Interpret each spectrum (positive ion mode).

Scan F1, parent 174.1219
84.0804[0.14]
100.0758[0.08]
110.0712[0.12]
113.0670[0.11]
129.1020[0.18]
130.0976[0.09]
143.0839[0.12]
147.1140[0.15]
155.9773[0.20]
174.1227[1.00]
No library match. No formula scored well. By mass alone: 84.0804 C5H10N+. Often a marker: 84.0804 (lysine or pipecolate immonium); isomers are possible. Observed at 72 s.

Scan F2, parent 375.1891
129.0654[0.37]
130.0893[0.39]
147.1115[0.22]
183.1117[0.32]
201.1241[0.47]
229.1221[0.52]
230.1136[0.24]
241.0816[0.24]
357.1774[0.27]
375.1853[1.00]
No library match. No formula scored well. Precursor loses H2O to 357.1774. By mass alone: 147.1115 C6H15N2O2+. Observed at 73 s.

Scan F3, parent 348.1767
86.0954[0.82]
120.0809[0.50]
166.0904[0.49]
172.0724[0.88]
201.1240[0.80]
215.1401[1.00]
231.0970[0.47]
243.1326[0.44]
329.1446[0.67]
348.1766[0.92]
Ion formula probably C14H26N3O7+. Observed at 74 s.
Peak formulas, by exact mass: 86.0954 C5H12N+; 120.0809 C8H10N+; 172.0724 C6H10N3O3+; 201.1240 C9H17N2O3+; 215.1401 C10H19N2O3+; 231.0970 C9H15N2O5+; 243.1326 C11H19N2O4+; 348.1766 precursor
Structure candidates for C14H25N3O7 [M+H]+, most likely first: CC(C)CC(NC(=O)CCC(N)C(=O)O)C(=O)NC(CO)C(=O)O 0.14; Glu-Leu-Ser, CC(C)CC(NC(=O)C(N)CCC(=O)O)C(=O)NC(CO)C(=O)O 0.06; Glu-Ile-Ser, CCC(C)C(NC(=O)C(N)CCC(=O)O)C(=O)NC(CO)C(=O)O 0.06; Leu-Glu-Ser, CC(C)CC(N)C(=O)NC(CCC(=O)O)C(=O)NC(CO)C(=O)O 0.03; not listed 0.71

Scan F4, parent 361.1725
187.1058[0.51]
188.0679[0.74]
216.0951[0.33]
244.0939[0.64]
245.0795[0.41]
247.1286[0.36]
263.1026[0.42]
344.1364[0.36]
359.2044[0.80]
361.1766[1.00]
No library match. No formula scored well. Observed at 74 s.

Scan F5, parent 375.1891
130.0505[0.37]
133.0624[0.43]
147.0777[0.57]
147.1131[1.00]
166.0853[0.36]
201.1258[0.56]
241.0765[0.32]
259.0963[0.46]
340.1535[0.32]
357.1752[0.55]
Ion formula probably C20H27N2O5+. This scan alone may not settle the call. Observed at 74 s.
Peak formulas, by exact mass: 130.0505 C5H8NO3+; 133.0624 C4H9N2O3+; 147.0777 C5H11N2O3+; 147.1131 C6H15N2O2+; 166.0853 C9H12NO2+; 201.1258 C14H17O+; 259.0963 C15H15O4+; 340.1535 C20H22NO4+ (H2O + NH3 lost)

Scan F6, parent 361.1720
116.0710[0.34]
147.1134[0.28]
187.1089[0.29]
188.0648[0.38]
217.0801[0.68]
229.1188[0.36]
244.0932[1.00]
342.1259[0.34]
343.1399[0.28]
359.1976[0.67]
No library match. No formula scored well. By mass alone: 116.0710 C5H10NO2+. Observed at 75 s.

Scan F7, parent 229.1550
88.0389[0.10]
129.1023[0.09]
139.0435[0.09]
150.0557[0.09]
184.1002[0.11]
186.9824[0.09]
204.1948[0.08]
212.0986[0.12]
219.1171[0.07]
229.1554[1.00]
Ion formula probably C11H21N2O3+. This scan alone may not settle the call. Observed at 77 s.

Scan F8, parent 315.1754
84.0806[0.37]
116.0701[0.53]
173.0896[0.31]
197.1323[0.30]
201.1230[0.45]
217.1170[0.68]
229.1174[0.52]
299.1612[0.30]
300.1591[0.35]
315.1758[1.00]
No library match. No formula scored well. By mass alone: 116.0701 C5H10NO2+, 84.0806 C5H10N+. Often a marker: 84.0806 (lysine or pipecolate immonium); isomers are possible. Observed at 77 s.

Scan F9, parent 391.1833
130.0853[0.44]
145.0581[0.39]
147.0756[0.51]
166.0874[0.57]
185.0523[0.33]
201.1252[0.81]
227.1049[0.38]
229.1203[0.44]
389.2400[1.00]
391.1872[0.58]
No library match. No formula scored well. Observed at 77 s.

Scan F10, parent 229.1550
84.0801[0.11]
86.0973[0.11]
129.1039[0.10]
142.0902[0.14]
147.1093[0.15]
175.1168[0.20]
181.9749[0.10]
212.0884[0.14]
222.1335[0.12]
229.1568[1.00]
Ion formula probably C11H21N2O3+. This scan alone may not settle the call. Observed at 78 s.

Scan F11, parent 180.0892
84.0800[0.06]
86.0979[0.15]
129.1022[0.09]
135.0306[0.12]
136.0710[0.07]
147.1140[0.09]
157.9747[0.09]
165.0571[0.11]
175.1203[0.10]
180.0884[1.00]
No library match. No formula scored well. Precursor loses C2H7N to 135.0306. By mass alone: 86.0979 C5H12N+, 84.0800 C5H10N+. Often a marker: 86.0979 (leucine or isoleucine immonium), 84.0800 (lysine or pipecolate immonium); isomers are possible. Observed at 78 s.

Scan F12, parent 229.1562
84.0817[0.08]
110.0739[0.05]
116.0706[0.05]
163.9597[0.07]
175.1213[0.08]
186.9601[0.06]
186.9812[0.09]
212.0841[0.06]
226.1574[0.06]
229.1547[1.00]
Ion formula probably C11H21N2O3+. This scan alone may not settle the call. Observed at 79 s.

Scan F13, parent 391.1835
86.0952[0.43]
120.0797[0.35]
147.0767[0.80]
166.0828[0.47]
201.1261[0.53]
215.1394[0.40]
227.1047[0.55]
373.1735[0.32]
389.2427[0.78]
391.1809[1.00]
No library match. No formula scored well. Precursor loses H2O to 373.1735. By mass alone: 86.0952 C5H12N+. Often a marker: 86.0952 (leucine or isoleucine immonium); isomers are possible. Observed at 79 s.

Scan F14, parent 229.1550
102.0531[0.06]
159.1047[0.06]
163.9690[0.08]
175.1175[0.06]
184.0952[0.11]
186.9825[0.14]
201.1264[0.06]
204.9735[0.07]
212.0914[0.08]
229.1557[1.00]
Ion formula probably C11H21N2O3+. This scan alone may not settle the call. Observed at 80 s.

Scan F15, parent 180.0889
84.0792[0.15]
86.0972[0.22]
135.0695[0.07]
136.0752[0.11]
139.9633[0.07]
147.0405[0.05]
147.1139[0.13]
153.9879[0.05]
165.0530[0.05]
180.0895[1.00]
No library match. No formula scored well. By mass alone: 86.0972 C5H12N+, 84.0792 C5H10N+. Often a marker: 86.0972 (leucine or isoleucine immonium), 84.0792 (lysine or pipecolate immonium); isomers are possible. Observed at 80 s.

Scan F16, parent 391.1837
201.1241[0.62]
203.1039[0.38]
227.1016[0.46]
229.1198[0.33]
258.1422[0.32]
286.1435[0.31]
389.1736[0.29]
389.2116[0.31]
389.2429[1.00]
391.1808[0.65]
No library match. No formula scored well. Observed at 80 s.

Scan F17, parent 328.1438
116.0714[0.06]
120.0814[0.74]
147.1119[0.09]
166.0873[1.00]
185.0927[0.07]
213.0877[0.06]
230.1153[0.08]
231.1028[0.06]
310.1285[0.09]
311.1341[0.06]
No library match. No formula scored well. By mass alone: 120.0814 C8H10N+, 116.0714 C5H10NO2+. Often a marker: 120.0814 (phenylalanine immonium); isomers are possible. Observed at 81 s.

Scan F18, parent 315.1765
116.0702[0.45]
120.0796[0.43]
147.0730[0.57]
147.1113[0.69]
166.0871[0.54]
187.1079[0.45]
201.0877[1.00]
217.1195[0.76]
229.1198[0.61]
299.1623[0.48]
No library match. No formula scored well. By mass alone: 147.1113 C6H15N2O2+, 116.0702 C5H10NO2+. Observed at 81 s.

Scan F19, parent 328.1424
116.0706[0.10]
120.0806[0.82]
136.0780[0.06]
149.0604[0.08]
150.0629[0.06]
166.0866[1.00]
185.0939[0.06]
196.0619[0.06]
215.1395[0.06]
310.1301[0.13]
Likely formula C15H21NO7 ([M+H]+, ion C15H22NO7+). This scan alone may not settle the call. Observed at 82 s.
Peak formulas, by exact mass: 116.0706 C5H10NO2+; 120.0806 C8H10N+; 149.0604 C9H9O2+; 166.0866 C9H12NO2+; 196.0619 C9H10NO4+; 310.1301 C15H20NO6+ (H2O lost)

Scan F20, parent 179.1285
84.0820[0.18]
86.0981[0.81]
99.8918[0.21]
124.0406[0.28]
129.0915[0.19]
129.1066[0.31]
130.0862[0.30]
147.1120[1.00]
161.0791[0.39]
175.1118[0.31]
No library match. No formula scored well. By mass alone: 86.0981 C5H12N+, 84.0820 C5H10N+. Often a marker: 86.0981 (leucine or isoleucine immonium), 84.0820 (lysine or pipecolate immonium); isomers are possible. Observed at 82 s.

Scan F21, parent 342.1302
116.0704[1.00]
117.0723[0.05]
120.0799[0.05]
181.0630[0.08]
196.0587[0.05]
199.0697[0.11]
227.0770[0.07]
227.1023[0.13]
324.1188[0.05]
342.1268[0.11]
Ion formula probably C14H20N3O7+. Observed at 82 s.
Peak formulas, by exact mass: 116.0704 C5H10NO2+; 120.0799 C8H10N+; 199.0697 C8H11N2O4+; 227.1023 C10H15N2O4+; 324.1188 C14H18N3O6+ (H2O lost); 342.1268 precursor
Structure candidates, most likely first: Glu-Asp-Pro, NC(CCC(=O)O)C(=O)NC(CC(=O)O)C(=O)N1CCCC1C(=O)O as [M+H-H2O]+ 0.09; O=C(O)CC(NC(=O)C1CCC(=O)N1)C(=O)N1CCCC1C(=O)O as [M+H]+ (in silico) 0.03; not listed 0.88

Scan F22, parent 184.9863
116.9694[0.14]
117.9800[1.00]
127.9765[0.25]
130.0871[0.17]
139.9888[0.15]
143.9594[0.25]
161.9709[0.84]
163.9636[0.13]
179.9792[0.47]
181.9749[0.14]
Likely inorganic or metal-containing ion. Observed at 83 s.

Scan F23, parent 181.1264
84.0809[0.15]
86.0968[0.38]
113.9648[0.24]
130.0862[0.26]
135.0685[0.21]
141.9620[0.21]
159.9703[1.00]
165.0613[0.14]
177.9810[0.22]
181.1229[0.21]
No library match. No formula scored well. Observed at 83 s.

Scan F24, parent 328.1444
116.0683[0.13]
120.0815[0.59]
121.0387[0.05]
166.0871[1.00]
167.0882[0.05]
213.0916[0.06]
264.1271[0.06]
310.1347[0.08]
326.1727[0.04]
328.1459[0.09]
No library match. No formula scored well. By mass alone: 120.0815 C8H10N+. Often a marker: 120.0815 (phenylalanine immonium); isomers are possible. Observed at 83 s.

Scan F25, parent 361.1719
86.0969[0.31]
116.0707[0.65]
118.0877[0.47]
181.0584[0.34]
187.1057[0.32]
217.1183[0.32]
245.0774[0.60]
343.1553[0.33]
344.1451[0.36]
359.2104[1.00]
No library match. No formula scored well. Precursor loses NH3 to 344.1451. By mass alone: 118.0877 C5H12NO2+, 116.0707 C5H10NO2+, 86.0969 C5H12N+. Often a marker: 86.0969 (leucine or isoleucine immonium); isomers are possible. Observed at 84 s.

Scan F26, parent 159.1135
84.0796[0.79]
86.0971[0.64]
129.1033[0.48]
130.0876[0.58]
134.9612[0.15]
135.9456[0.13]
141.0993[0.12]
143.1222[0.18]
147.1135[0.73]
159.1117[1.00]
Likely formula C7H14N2O2 ([M+H]+, ion C7H15N2O2+). Observed at 86 s.
Peak formulas, by exact mass: 84.0796 C5H10N+ (C2H5NO2 lost); 86.0971 C5H12N+ (C2H3NO2 lost); 129.1033 C6H13N2O+ (CH2O lost); 130.0876 C6H12NO2+ (CH3N lost); 159.1117 precursor
Structure candidates for C7H14N2O2 [M+H]+, most likely first: NCCCCCNC(=O)C=O (in silico) 0.16; CC(=O)C(=O)NCCCCN (in silico) 0.04; not listed 0.80

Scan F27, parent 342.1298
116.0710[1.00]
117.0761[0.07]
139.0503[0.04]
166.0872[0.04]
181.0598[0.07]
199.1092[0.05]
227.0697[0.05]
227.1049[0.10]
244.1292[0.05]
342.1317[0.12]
Ion formula probably C14H20N3O7+. Observed at 88 s.
Peak formulas, by exact mass: 116.0710 C5H10NO2+; 166.0872 C9H12NO2+; 181.0598 C8H9N2O3+; 199.1092 C9H15N2O3+; 244.1292 C10H18N3O4+ (C4H2O3 lost); 342.1317 precursor
Structure candidates, most likely first: Glu-Asp-Pro, NC(CCC(=O)O)C(=O)NC(CC(=O)O)C(=O)N1CCCC1C(=O)O as [M+H-H2O]+ 0.09; O=C(O)CC(NC(=O)C1CCC(=O)N1)C(=O)N1CCCC1C(=O)O as [M+H]+ (in silico) 0.03; not listed 0.88

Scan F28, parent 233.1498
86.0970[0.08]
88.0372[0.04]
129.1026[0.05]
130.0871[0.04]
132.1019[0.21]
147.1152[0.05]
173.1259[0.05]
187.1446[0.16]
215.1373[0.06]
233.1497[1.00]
Likely formula C10H20N2O4 ([M+H]+, ion C10H21N2O4+). Likely class: Carboxylic acids and derivatives. Observed at 89 s.
Peak formulas, by exact mass: 86.0970 C5H12N+; 129.1026 C6H13N2O+; 130.0871 C6H12NO2+; 132.1019 C6H14NO2+; 187.1446 C9H19N2O2+ (CH2O2 lost); 215.1373 C10H19N2O3+ (H2O lost); 233.1497 precursor

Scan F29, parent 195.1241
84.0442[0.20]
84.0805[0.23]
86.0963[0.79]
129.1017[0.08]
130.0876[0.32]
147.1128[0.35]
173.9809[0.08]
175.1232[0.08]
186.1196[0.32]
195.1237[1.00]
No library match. No formula scored well. By mass alone: 86.0963 C5H12N+, 84.0805 C5H10N+. Often a marker: 86.0963 (leucine or isoleucine immonium), 84.0805 (lysine or pipecolate immonium); isomers are possible. Observed at 89 s.

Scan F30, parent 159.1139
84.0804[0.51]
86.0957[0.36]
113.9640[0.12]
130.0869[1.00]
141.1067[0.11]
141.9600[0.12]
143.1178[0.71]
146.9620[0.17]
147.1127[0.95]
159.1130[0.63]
Likely formula C7H14N2O2 ([M+H]+, ion C7H15N2O2+). Observed at 89 s.
Peak formulas, by exact mass: 84.0804 C5H10N+ (C2H5NO2 lost); 86.0957 C5H12N+ (C2H3NO2 lost); 130.0869 C6H12NO2+ (CH3N lost); 159.1130 precursor
Structure candidates for C7H14N2O2 [M+H]+, most likely first: NCCCCCNC(=O)C=O (in silico) 0.16; CC(=O)C(=O)NCCCCN (in silico) 0.04; not listed 0.80

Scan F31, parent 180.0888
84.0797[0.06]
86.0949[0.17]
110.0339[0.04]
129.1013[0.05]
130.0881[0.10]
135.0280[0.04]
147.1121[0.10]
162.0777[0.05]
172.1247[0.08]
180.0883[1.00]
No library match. No formula scored well. Precursor loses H2O to 162.0777. By mass alone: 86.0949 C5H12N+, 84.0797 C5H10N+. Often a marker: 86.0949 (leucine or isoleucine immonium), 84.0797 (lysine or pipecolate immonium); isomers are possible. Observed at 89 s.

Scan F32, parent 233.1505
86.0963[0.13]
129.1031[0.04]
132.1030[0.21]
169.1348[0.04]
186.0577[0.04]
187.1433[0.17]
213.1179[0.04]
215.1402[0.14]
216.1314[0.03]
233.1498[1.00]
Likely formula C10H20N2O4 ([M+H]+, ion C10H21N2O4+). Likely class: Carboxylic acids and derivatives. Observed at 90 s.
Peak formulas, by exact mass: 86.0963 C5H12N+; 129.1031 C6H13N2O+; 132.1030 C6H14NO2+; 169.1348 C9H17N2O+ (CH2O2 + H2O lost); 187.1433 C9H19N2O2+ (CH2O2 lost); 215.1402 C10H19N2O3+ (H2O lost); 233.1498 precursor
Structure candidates for C10H20N2O4 [M+H]+, most likely first: 2-[(3-amino-2-hydroxybutanoyl)amino]-4-methylpentanoic acid, CC(C)CC(NC(=O)C(O)C(C)N)C(=O)O 0.14; Threonylleucine, CC(C)CC(NC(=O)C(N)C(C)O)C(=O)O 0.12; Thr-Ile, CCC(C)C(NC(=O)C(N)C(C)O)C(=O)O 0.04; not listed 0.70

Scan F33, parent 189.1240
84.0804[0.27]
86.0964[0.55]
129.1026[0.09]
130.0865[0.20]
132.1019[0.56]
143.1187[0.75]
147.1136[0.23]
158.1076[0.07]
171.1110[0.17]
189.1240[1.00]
[M+H]+ of C8H16N2O3; probably Gly-Leu, CC(C)CC(NC(=O)CN)C(=O)O or a near isomer. Likely class: Carboxylic acids and derivatives. Observed at 90 s.
Peak formulas, by exact mass: 84.0804 C5H10N+; 86.0964 C5H12N+; 129.1026 C6H13N2O+ (C2H4O2 lost); 130.0865 C6H12NO2+ (C2H5NO lost); 132.1019 C6H14NO2+ (C2H3NO lost); 143.1187 C7H15N2O+ (CH2O2 lost); 147.1136 C6H15N2O2+ (C2H2O lost); 189.1240 precursor
Structure candidates for C8H16N2O3 [M+H]+, most likely first: Gly-Leu, CC(C)CC(NC(=O)CN)C(=O)O 0.76; Gly-Ile, CCC(C)C(NC(=O)CN)C(=O)O 0.04; not listed 0.20

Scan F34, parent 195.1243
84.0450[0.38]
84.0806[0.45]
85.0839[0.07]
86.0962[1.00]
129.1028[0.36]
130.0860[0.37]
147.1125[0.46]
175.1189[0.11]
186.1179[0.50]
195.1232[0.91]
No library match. No formula scored well. Precursor loses HF to 175.1189. By mass alone: 86.0962 C5H12N+, 84.0806 C5H10N+, 84.0450 C4H6NO+. Often a marker: 86.0962 (leucine or isoleucine immonium), 84.0806 (lysine or pipecolate immonium), 84.0450 (glutamate or glutamine fragment); isomers are possible. Observed at 90 s.

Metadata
Organism or sample type: Mus musculus
MS platform: maXis
Preparation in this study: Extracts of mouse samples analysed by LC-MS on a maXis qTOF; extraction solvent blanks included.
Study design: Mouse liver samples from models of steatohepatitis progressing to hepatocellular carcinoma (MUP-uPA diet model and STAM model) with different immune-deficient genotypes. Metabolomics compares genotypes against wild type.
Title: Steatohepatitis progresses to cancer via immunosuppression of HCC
Keywords: HCC, NAFLD, NASH
